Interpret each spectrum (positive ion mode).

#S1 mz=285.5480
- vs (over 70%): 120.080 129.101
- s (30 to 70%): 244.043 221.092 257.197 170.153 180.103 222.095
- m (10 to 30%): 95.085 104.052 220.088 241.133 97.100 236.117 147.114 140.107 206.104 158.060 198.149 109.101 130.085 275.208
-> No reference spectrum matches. No confident formula. tR 6.9 min.

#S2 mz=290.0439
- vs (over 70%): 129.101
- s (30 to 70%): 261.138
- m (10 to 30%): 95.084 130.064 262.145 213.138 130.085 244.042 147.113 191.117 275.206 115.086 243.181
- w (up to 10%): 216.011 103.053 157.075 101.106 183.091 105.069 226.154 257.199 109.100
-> Tentative composition C14H12NO4S+. This scan alone may not settle the call. Much of the strong signal is not assigned to this ion. tR 6.9 min.

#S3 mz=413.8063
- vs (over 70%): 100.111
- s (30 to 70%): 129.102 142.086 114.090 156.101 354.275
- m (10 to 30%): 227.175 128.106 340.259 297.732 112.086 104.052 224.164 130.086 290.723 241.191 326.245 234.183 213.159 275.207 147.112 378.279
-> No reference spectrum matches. No confident formula. By mass alone: 100.111 C6H14N+. tR 7.0 min.

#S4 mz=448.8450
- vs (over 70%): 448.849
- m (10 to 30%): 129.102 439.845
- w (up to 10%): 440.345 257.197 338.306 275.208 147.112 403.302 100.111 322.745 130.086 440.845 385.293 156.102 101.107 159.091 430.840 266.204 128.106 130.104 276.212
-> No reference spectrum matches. No confident formula. By mass alone: 101.107 C5H13N2+, 100.111 C6H14N+. tR 6.9 min.

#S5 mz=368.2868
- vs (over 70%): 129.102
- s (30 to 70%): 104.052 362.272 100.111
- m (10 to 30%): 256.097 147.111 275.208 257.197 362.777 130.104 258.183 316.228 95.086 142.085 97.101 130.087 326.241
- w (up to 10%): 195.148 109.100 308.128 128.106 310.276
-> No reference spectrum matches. No confident formula. Losses from the precursor: C3H6 to 326.241. By mass alone: 100.111 C6H14N+, 97.101 C7H13+, 95.086 C7H11+. tR 6.8 min.

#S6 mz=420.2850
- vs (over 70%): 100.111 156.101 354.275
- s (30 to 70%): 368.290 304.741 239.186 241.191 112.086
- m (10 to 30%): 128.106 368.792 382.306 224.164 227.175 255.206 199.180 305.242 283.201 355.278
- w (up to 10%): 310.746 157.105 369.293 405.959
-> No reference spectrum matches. Tentative formulas, best first: C20H42N3O4S+ (82% of fragment height). By mass alone: 100.111 C6H14N+. tR 6.8 min.

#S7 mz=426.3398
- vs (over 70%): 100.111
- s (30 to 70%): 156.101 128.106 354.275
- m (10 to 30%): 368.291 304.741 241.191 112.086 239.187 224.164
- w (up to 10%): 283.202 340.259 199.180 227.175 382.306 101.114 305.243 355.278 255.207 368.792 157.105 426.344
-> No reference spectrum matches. No confident formula. By mass alone: 100.111 C6H14N+. tR 6.8 min.

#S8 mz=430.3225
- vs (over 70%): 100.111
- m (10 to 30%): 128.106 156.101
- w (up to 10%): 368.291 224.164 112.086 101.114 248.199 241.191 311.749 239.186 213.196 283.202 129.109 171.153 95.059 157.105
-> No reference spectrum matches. Tentative formulas, best first: C22H44N3O5+ (83% of fragment height). By mass alone: 100.111 C6H14N+. tR 6.9 min.

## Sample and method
Species: Photorhabdus or Xenorhabdus
MS platform: impact
Preparation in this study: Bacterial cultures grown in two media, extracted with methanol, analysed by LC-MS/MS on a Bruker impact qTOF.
Material: bacterial culture extract
Extract: methanol
Method: Bruker impact qTOF LC-MS/MS
Dataset: PhotoXeno Thai screen
Tags: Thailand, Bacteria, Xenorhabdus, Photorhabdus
